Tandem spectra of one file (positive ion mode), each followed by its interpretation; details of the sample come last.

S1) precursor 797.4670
picco 85.028: 303 = C4H5O2+
picco 95.085: 410 = C7H11+
picco 109.101: 362 = C8H13+
picco 135.117: 220 = C10H15+
picco 141.018: 999 = C6H5O4+
picco 149.132: 214 = C11H17+
picco 163.060: 225 = C6H11O5+
picco 163.148: 212 = C12H19+
picco 177.164: 217 = C13H21+
picco 189.164: 228 = C14H21+
picco 203.179: 425 = C15H23+
picco 217.195: 222 = C16H25+
picco 423.362: 543 = C30H47O+
picco 441.372: 371 = C30H49O2+
Interpretation: [M+H]+ of C42H68O14; a weak lead is Soyasaponin III, CC1(C)CC(O)C2(C)CCC3(C)C(=CCC4C5(C)CCC(OC6OC(C(=O)O)C(O)C(O)C6OC6OC(CO)C(O)C(O)C6O)C(C)(CO)C5CCC43C)C2C1 or something close to it. Observed at 4.4 min.
Chance of each structure for C42H68O14 [M+H]+: Soyasaponin III, CC1(C)CC(O)C2(C)CCC3(C)C(=CCC4C5(C)CCC(OC6OC(C(=O)O)C(O)C(O)C6OC6OC(CO)C(O)C(O)C6O)C(C)(CO)C5CCC43C)C2C1 (0.29); not listed (0.71)

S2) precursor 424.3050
picco 95.085: 80 = C7H11+
picco 145.101: 62 = C11H13+
picco 147.117: 57 = C11H15+
picco 157.101: 61 = C12H13+
picco 159.117: 80 = C12H15+
picco 197.132: 59 = C15H17+
picco 317.226: 55
picco 335.236: 181 = C24H31O+ (H11NO4 lost)
picco 353.247: 999 = C24H33O2+ (H9NO3 lost)
picco 354.251: 288
picco 371.258: 707 = C24H35O3+ (2 H2O + NH3 lost)
picco 372.261: 184
picco 389.269: 176 = C24H37O4+ (H2O + NH3 lost)
picco 404.214: 70
Interpretation: Likely 3-Dehydrocholic acid, CC(CCC(=O)O)C1CCC2C3C(O)CC4CC(=O)CCC4(C)C3CC(O)C12C or a close isomer (C24H38O5, [M+NH4]+). Class: Steroids and steroid derivatives. Observed at 4.1 min.
Chance of each structure for C24H38O5 [M+NH4]+: 3-Dehydrocholic acid, CC(CCC(=O)O)C1CCC2C3C(O)CC4CC(=O)CCC4(C)C3CC(O)C12C (0.38); not listed (0.62)

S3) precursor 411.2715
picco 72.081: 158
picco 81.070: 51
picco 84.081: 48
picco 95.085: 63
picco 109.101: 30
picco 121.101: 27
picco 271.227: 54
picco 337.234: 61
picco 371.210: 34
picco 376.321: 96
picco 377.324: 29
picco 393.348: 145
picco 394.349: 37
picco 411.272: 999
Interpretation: Small ions: 121.101 C9H13+, 109.101 C8H13+, 95.085 C7H11+, 84.081 C5H10N+, 81.070 C6H9+, 72.081 C4H10N+. No formula scored well. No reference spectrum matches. Observed at 4.5 min.

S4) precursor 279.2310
picco 57.070: 227 = C4H9+
picco 67.055: 475 = C5H7+
picco 81.070: 649 = C6H9+ (C12H22O2 lost)
picco 93.070: 221 = C7H9+ (C11H22O2 lost)
picco 95.085: 623 = C7H11+ (C11H20O2 lost)
picco 109.101: 418 = C8H13+ (C10H18O2 lost)
picco 123.117: 215 = C9H15+ (C9H16O2 lost)
picco 124.087: 264
picco 135.117: 214 = C10H15+ (C8H16O2 lost)
picco 156.011: 211
picco 171.138: 395 = C10H19O2+ (C8H12 lost)
picco 172.141: 999
picco 204.044: 469
picco 279.231: 493 = C18H31O2+ (precursor)
Interpretation: Composition C18H31O2+; not identified further. Observed at 4.4 min.

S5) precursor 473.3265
picco 95.085: 665 = C7H11+
picco 97.065: 989 = C6H9O+
picco 119.086: 465 = C9H11+
picco 121.101: 385 = C9H13+
picco 133.101: 438 = C10H13+
picco 159.117: 850 = C12H15+
picco 161.133: 570 = C12H17+
picco 173.133: 559 = C13H17+
picco 175.148: 450 = C13H19+
picco 199.148: 372 = C15H19+
picco 397.272: 386 = C26H37O3+ (C3H8O2 lost)
picco 431.268: 999
picco 455.316: 390 = C29H43O4+ (H2O lost)
picco 473.323: 384 = C29H45O5+ (precursor)
Interpretation: Composition C29H45O5+; not identified further. Observed at 4.2 min.

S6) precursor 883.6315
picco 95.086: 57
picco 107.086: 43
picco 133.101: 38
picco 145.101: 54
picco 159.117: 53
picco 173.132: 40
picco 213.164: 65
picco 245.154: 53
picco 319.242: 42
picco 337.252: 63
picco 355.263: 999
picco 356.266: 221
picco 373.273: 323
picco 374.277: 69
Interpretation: Small ions: 159.117 C12H15+, 145.101 C11H13+, 95.086 C7H11+. No formula scored well. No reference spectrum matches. Observed at 4.4 min.

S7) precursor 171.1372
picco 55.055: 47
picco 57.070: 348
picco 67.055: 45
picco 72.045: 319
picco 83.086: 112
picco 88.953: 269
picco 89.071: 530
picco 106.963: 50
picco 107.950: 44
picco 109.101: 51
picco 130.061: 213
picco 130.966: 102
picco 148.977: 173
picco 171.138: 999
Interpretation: Composition C10H19O2+; not identified further. This scan alone may not settle the call. Observed at 4.5 min.

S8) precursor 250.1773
picco 59.050: 85 = C3H7O+ (C10H18NNaO lost)
picco 67.055: 106 = C5H7+ (C8H18NNaO2 lost)
picco 81.070: 203 = C6H9+ (C7H16NNaO2 lost)
picco 93.070: 72 = C7H9+ (C6H16NNaO2 lost)
picco 95.085: 193 = C7H11+ (C6H14NNaO2 lost)
picco 107.085: 59 = C8H11+ (C5H14NNaO2 lost)
picco 109.101: 113 = C8H13+ (C5H12NNaO2 lost)
picco 119.086: 55 = C9H11+ (C4H14NNaO2 lost)
picco 121.101: 108 = C9H13+ (C4H12NNaO2 lost)
picco 123.116: 53 = C9H15+ (C4H10NNaO2 lost)
picco 133.101: 57 = C10H13+ (C3H12NNaO2 lost)
picco 135.117: 94 = C10H15+ (C3H10NNaO2 lost)
picco 215.180: 62
picco 250.178: 999 = C13H25NNaO2+ (precursor)
Interpretation: [M+Na]+ of C13H25NO2; a weak lead is 13-aminotridec-8-enoic acid, NCCCCC=CCCCCCCC(=O)O or something close to it. Class: Fatty Acyls. This ion alone may not settle the call. Observed at 4.1 min.

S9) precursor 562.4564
picco 95.086: 40 = C7H11+
picco 100.076: 278 = C5H10NO+
picco 112.076: 45 = C6H10NO+
picco 116.071: 151 = C5H10NO2+
picco 337.252: 40
picco 414.336: 91 = C27H44NO2+ (C6H16N2O2 lost)
picco 415.339: 41
picco 429.300: 71
picco 430.302: 24
picco 432.348: 55 = C27H46NO3+ (C6H14N2O lost)
picco 482.347: 53
picco 544.448: 136 = C33H58N3O3+ (H2O lost)
picco 545.449: 56
picco 562.457: 999 = C33H60N3O4+ (precursor)
Interpretation: Likely formula C33H59N3O4 ([M+H]+, ion C33H60N3O4+). Class: Steroids and steroid derivatives. Observed at 3.9 min.
Chance of each structure for C33H59N3O4 [M+H]+: CC(=O)NCCCCNCCCNC(=O)CCC(C)C1CCC2C3CCC4CC(O)CCC4(C)C3CC(O)C12C (0.21); CC(=O)NCCCCNCCCNC(=O)CCC(C)C1CCC2C3CC(O)C4CC(O)CCC4(C)C3CCC12C (0.13); not listed (0.66)

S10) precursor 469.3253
picco 81.070: 70 = C6H9+
picco 95.085: 73 = C7H11+
picco 107.085: 86 = C8H11+
picco 109.101: 59 = C8H13+
picco 119.085: 61 = C9H11+
picco 140.068: 59
picco 145.101: 74 = C11H13+
picco 159.116: 101 = C12H15+
picco 213.163: 88 = C16H21+
picco 245.154: 68 = C16H21O2+
picco 355.263: 999 = C24H35O2+ (CH10N2O4 lost)
picco 356.266: 291
picco 373.274: 268 = C24H37O3+ (CH8N2O3 lost)
picco 374.278: 71
Interpretation: Likely formula C25H41NO6 ([M+NH4]+, ion C25H45N2O6+). Observed at 4.4 min.
Chance of each structure for C25H41NO6 [M+NH4]+: CC(CCC(=O)O)C1CCC2C3C(O)CC4CC(OC(N)=O)CCC4(C)C3CC(O)C12C (in silico) (0.22); not listed (0.78)

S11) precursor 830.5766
picco 243.138: 220 = C16H19O2+
picco 245.153: 69 = C16H21O2+
picco 271.169: 100 = C18H23O2+
picco 307.241: 216 = C23H31+
picco 335.236: 266 = C24H31O+
picco 336.239: 58
picco 353.247: 999 = C24H33O2+
picco 354.251: 216
picco 371.258: 426 = C24H35O3+
picco 372.261: 89
picco 389.268: 698 = C24H37O4+
picco 390.272: 168
picco 407.279: 902 = C24H39O5+
picco 408.282: 213
Interpretation: Likely 3-Dehydrocholic acid, CC(CCC(=O)O)C1CCC2C3C(O)CC4CC(=O)CCC4(C)C3CC(O)C12C or a close isomer (C24H38O5, [2M+NH4]+). Class: Steroids and steroid derivatives. This ion alone may not settle the call. Observed at 4.0 min.

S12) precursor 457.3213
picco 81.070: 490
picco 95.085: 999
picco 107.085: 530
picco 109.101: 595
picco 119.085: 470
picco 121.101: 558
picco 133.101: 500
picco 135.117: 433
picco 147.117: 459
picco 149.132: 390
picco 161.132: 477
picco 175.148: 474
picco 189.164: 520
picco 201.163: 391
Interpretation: Small ions: 161.132 C12H17+, 149.132 C11H17+, 147.117 C11H15+, 135.117 C10H15+, 133.101 C10H13+, 121.101 C9H13+, 119.085 C9H11+, 109.101 C8H13+, 107.085 C8H11+, 95.085 C7H11+, 81.070 C6H9+. Formula candidates: C31H41N2O+ (96% of fragment height). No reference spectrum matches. Observed at 4.4 min.

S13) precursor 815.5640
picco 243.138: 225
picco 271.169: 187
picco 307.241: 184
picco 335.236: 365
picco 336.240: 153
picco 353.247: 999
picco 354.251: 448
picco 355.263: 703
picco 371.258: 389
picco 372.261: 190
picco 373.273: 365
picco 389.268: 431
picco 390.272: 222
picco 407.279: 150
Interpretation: No formula scored well. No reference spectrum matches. Observed at 4.0 min.

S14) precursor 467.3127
picco 81.070: 405 = C6H9+
picco 95.085: 611 = C7H11+
picco 107.085: 331 = C8H11+
picco 109.101: 303 = C8H13+
picco 119.085: 336 = C9H11+
picco 133.101: 373 = C10H13+
picco 140.068: 999
picco 145.101: 382 = C11H13+
picco 147.116: 287 = C11H15+
picco 159.117: 350 = C12H15+
picco 173.132: 349 = C13H17+
picco 175.148: 335 = C13H19+
picco 187.148: 443 = C14H19+
picco 201.164: 278 = C15H21+
Interpretation: Composition C30H43O4+; not identified further. Observed at 4.5 min.

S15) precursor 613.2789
picco 126.022: 399 = C2H8NO3S+
picco 199.148: 70 = C15H19+
picco 208.063: 165 = C7H14NO4S+
picco 209.132: 188
picco 227.143: 139 = C16H19O+
picco 227.179: 89 = C17H23+
picco 319.241: 243
picco 337.252: 434
picco 338.255: 125
picco 462.267: 999 = C22H40NO9+ (C4H9NOS2 lost)
picco 463.270: 338
picco 480.277: 274
picco 481.280: 101
picco 498.287: 182
Interpretation: [M+NH4]+ of C26H45NO10S2; a weak lead is 3-Sulfocholyltaurine, CC(CCC(=O)NCCS(=O)(=O)O)C1CCC2C3C(O)CC4CC(OS(=O)(=O)O)CCC4(C)C3CC(O)C12C or something close to it. Class: Steroids and steroid derivatives. Observed at 4.2 min.
Chance of each structure for C26H45NO10S2 [M+NH4]+: 3-Sulfocholyltaurine, CC(CCC(=O)NCCS(=O)(=O)O)C1CCC2C3C(O)CC4CC(OS(=O)(=O)O)CCC4(C)C3CC(O)C12C (0.24); CC(CCC(=O)NCCS(=O)(=O)O)C1CCC2C3C(OS(=O)(=O)O)CC4CC(O)CCC4(C)C3CC(O)C12C (0.14); CC(CCC(=O)NCCS(=O)(=O)O)C1CCC2C3C(O)CC4CC(O)CCC4(C)C3CC(OS(=O)(=O)O)C12C (in silico) (0.03); not listed (0.59)

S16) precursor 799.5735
picco 145.101: 46 = C11H13+
picco 147.117: 60 = C11H15+
picco 159.117: 86 = C12H15+
picco 199.148: 55 = C15H19+
picco 211.148: 46 = C16H19+
picco 213.164: 65 = C16H21+
picco 245.153: 52 = C16H21O2+
picco 247.169: 66 = C16H23O2+
picco 319.241: 57 = C24H31+
picco 337.252: 99 = C24H33O+
picco 355.263: 999 = C24H35O2+
picco 356.267: 229
picco 373.274: 392 = C24H37O3+
picco 374.277: 85
Interpretation: Ion formula probably C48H79O9+. This ion alone may not settle the call. Observed at 3.9 min.

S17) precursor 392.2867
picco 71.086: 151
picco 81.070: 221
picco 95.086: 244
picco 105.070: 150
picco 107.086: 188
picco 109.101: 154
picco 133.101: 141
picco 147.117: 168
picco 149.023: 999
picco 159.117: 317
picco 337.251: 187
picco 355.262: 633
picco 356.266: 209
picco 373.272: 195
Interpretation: Small ions: 159.117 C12H15+, 147.117 C11H15+, 133.101 C10H13+, 109.101 C8H13+, 107.086 C8H11+, 105.070 C8H9+, 95.086 C7H11+, 81.070 C6H9+, 71.086 C5H11+. No formula scored well. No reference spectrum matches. Observed at 4.2 min.

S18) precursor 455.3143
picco 81.070: 542 = C6H9+
picco 95.086: 973 = C7H11+
picco 107.086: 555 = C8H11+
picco 109.101: 508 = C8H13+
picco 119.085: 458 = C9H11+
picco 133.101: 560 = C10H13+
picco 140.068: 999
picco 145.102: 464 = C11H13+
picco 149.096: 450 = C10H13O+
picco 159.117: 936 = C12H15+
picco 163.148: 548 = C12H19+
picco 173.132: 466 = C13H17+
picco 175.148: 558 = C13H19+
picco 187.148: 568 = C14H19+
Interpretation: Composition C29H43O4+; not identified further. Observed at 4.3 min.

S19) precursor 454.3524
picco 81.070: 119 = C6H9+
picco 85.028: 105 = C4H5O2+
picco 93.070: 113 = C7H9+
picco 95.086: 168 = C7H11+
picco 121.101: 110 = C9H13+
picco 133.101: 135 = C10H13+
picco 140.068: 113
picco 159.117: 209 = C12H15+
picco 160.133: 322 = C8H18NO2+
picco 163.148: 107 = C12H19+
picco 355.264: 271 = C24H35O2+ (C2H13NO3 lost)
picco 356.266: 136
picco 437.305: 105
picco 454.354: 999 = C26H48NO5+ (precursor)
Interpretation: Composition C26H48NO5+; not identified further. This scan alone may not settle the call. Observed at 4.3 min.

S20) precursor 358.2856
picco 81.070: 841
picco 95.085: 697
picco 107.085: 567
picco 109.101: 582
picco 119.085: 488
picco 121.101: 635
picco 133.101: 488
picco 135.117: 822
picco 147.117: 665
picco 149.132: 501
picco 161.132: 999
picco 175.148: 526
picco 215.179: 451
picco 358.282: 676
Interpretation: Small ions: 161.132 C12H17+, 149.132 C11H17+, 147.117 C11H15+, 135.117 C10H15+, 133.101 C10H13+, 121.101 C9H13+, 119.085 C9H11+, 109.101 C8H13+, 107.085 C8H11+, 95.085 C7H11+, 81.070 C6H9+. Formula candidates: C22H36N3O+ (96% of fragment height). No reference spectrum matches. Observed at 4.4 min.

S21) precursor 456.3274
picco 81.070: 316 = C6H9+
picco 85.029: 276 = C4H5O2+
picco 95.085: 462 = C7H11+
picco 107.085: 310 = C8H11+
picco 109.101: 390 = C8H13+
picco 119.085: 281 = C9H11+
picco 121.101: 399 = C9H13+
picco 135.117: 280 = C10H15+
picco 147.117: 267 = C11H15+
picco 159.117: 270 = C12H15+
picco 160.133: 999 = C8H18NO2+
picco 161.132: 308 = C12H17+
picco 175.148: 312 = C13H19+
picco 456.324: 343
Interpretation: Ion formula probably C25H46NO6+. Observed at 4.5 min.

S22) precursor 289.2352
picco 69.070: 907 = C5H9+
picco 81.070: 837 = C6H9+
picco 83.086: 738 = C6H11+
picco 93.070: 951 = C7H9+ (C9H24O4 lost)
picco 95.085: 890 = C7H11+ (C9H22O4 lost)
picco 97.101: 999 = C7H13+ (C9H20O4 lost)
picco 109.101: 532 = C8H13+ (C8H20O4 lost)
picco 111.117: 426 = C8H15+ (C8H18O4 lost)
picco 121.101: 668 = C9H13+ (C7H20O4 lost)
picco 135.117: 713 = C10H15+ (C6H18O4 lost)
picco 147.117: 403 = C11H15+ (C5H18O4 lost)
picco 217.195: 729 = C16H25+ (H8O4 lost)
picco 235.205: 624 = C16H27O+ (3 H2O lost)
picco 253.216: 518 = C16H29O2+ (2 H2O lost)
Interpretation: Likely formula C16H32O4 ([M+H]+, ion C16H33O4+). Class: Fatty Acyls. Observed at 3.9 min.
Chance of each structure for C16H32O4 [M+H]+: 10,16-dihydroxyhexadecanoic acid, O=C(O)CCCCCCCCC(O)CCCCCCO (0.13); 9,16-dihydroxy-palmitic acid, O=C(O)CCCCCCCC(O)CCCCCCCO (0.05); 11,16-dihydroxyhexadecanoic acid, O=C(O)CCCCCCCCCC(O)CCCCCO (0.03); not listed (0.79)

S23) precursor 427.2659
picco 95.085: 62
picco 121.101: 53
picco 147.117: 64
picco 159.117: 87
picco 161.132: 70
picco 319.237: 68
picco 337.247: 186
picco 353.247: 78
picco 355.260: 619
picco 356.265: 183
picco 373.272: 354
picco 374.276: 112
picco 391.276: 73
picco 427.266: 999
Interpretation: Small ions: 161.132 C12H17+, 159.117 C12H15+, 147.117 C11H15+, 121.101 C9H13+, 95.085 C7H11+. No formula scored well. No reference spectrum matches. Observed at 4.0 min.

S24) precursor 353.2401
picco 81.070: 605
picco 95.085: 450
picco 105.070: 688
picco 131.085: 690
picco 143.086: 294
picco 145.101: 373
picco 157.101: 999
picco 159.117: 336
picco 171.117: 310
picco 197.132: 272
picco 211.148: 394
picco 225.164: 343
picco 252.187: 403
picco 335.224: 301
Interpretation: Small ions: 145.101 C11H13+, 143.086 C11H11+, 131.085 C10H11+, 105.070 C8H9+, 95.085 C7H11+, 81.070 C6H9+. No formula scored well. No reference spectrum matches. Observed at 4.2 min.

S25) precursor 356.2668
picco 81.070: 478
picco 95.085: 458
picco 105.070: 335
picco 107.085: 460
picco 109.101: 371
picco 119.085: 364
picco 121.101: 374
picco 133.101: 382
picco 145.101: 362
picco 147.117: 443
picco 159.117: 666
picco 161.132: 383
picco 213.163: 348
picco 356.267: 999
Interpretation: Ion formula probably C24H35O2+. What was isolated is the M+1 isotope of that ion. Observed at 4.1 min.

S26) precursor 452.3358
picco 107.085: 222 = C8H11+
picco 109.101: 238 = C8H13+
picco 121.101: 243 = C9H13+
picco 173.133: 226 = C13H17+
picco 187.149: 320 = C14H19+
picco 243.138: 293 = C16H19O2+
picco 307.242: 273 = C23H31+ (C3H15NO5 lost)
picco 335.236: 220 = C24H31O+ (C2H15NO4 lost)
picco 353.248: 999 = C24H33O2+ (C2H13NO3 lost)
picco 354.251: 324
picco 371.259: 345 = C24H35O3+ (C2H11NO2 lost)
picco 389.268: 479 = C24H37O4+ (C2H9NO lost)
picco 407.279: 253 = C24H39O5+ (C2H7N lost)
picco 452.338: 402 = C26H46NO5+ (precursor)
Interpretation: Likely formula C26H42O5 ([M+NH4]+, ion C26H46NO5+). Observed at 4.0 min.
Chance of each structure for C26H42O5 [M+NH4]+: CCOC(=O)CCC(C)C1CCC2C3C(O)CC4CC(O)CCC4(C)C3CC(=O)C12C (in silico) (0.19); COC(=O)CCC(C)C1CCC2C3C(OC)CC4CC(O)CCC4(C)C3CC(=O)C12C (0.03); not listed (0.78)

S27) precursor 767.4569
picco 95.085: 537 = C7H11+
picco 109.101: 447 = C8H13+
picco 121.101: 271 = C9H13+
picco 135.117: 316 = C10H15+
picco 141.018: 999 = C6H5O4+
picco 149.132: 305 = C11H17+
picco 163.148: 302 = C12H19+
picco 175.148: 253 = C13H19+
picco 177.164: 305 = C13H21+
picco 189.163: 293 = C14H21+
picco 203.179: 528 = C15H23+
picco 217.195: 287 = C16H25+
picco 423.362: 742 = C30H47O+
picco 441.372: 548 = C30H49O2+
Interpretation: Likely Soyasaponin IV, CC1(C)CC(O)C2(C)CCC3(C)C(=CCC4C5(C)CCC(OC6OC(C(=O)O)C(O)C(O)C6OC6OCC(O)C(O)C6O)C(C)(CO)C5CCC43C)C2C1 or a close isomer (C41H66O13, [M+H]+). Observed at 4.5 min.
Chance of each structure for C41H66O13 [M+H]+: Soyasaponin IV, CC1(C)CC(O)C2(C)CCC3(C)C(=CCC4C5(C)CCC(OC6OC(C(=O)O)C(O)C(O)C6OC6OCC(O)C(O)C6O)C(C)(CO)C5CCC43C)C2C1 (0.17); not listed (0.83)

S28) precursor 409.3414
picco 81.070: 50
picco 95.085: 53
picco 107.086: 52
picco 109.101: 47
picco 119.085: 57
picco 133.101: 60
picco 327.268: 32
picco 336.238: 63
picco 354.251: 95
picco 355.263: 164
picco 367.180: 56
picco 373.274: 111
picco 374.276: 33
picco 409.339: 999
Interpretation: Ion formula probably C24H45N2O3+. This scan alone may not settle the call. Observed at 4.5 min.

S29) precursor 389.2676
picco 81.070: 167 = C6H9+
picco 95.085: 317 = C7H11+
picco 105.070: 125 = C8H9+
picco 107.085: 121 = C8H11+
picco 119.085: 122 = C9H11+
picco 121.101: 125 = C9H13+
picco 145.101: 113 = C11H13+
picco 159.117: 118 = C12H15+
picco 335.237: 193 = C24H31O+ (3 H2O lost)
picco 353.247: 725 = C24H33O2+ (2 H2O lost)
picco 354.250: 220
picco 371.257: 371 = C24H35O3+ (H2O lost)
picco 372.261: 137
picco 389.269: 999 = C24H37O4+ (precursor)
Interpretation: Likely CC(CCC(=O)O)C1CCC2C3C(O)C(O)C4CC(O)CCC4(C)C3CC(O)C12C or a close isomer (C24H40O6, [M+H-2H2O]+). Class: Steroids and steroid derivatives. Observed at 4.5 min.
Chance of each structure: 3beta,7alpha,12alpha-Trihydroxychol-5-en-24-oic Acid, CC(CCC(=O)O)C1CCC2C3C(O)C=C4CC(O)CCC4(C)C3CC(O)C12C as [M+H-H2O]+ (0.11); CC(CCC(=O)O)C1CCC2C3C(O)C(O)C4CC(O)CCC4(C)C3CC(O)C12C as [M+H-2H2O]+ (0.05); CC(CCC(=O)O)C1CCC2C3C(=O)C(O)C4CC(O)CCC4(C)C3CCC12C as [M+H-H2O]+ (0.04); not listed (0.80)

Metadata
Organism or sample type: Mus musculus
Acquired on: Q Exactive
Method: C18 UHPLC, Q Exactive, positive mode
Material: feces
Strain: C57BL/6N
Dataset: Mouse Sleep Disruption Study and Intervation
